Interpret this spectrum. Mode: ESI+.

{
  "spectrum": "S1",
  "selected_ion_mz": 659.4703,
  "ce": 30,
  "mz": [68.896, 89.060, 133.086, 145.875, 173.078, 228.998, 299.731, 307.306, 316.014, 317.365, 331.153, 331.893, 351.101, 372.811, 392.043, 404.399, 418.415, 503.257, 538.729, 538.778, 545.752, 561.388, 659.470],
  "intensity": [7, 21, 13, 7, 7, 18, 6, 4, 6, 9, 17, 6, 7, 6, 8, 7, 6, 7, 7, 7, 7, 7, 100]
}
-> Low-mass fragments fit 133.086 C6H13O3+, 89.060 C4H9O2+. Commonly read as 133.086 (polyethylene glycol unit), 89.060 (polyethylene glycol unit), though other structures fit.

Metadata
Source given for the study: Homo sapiens
Title: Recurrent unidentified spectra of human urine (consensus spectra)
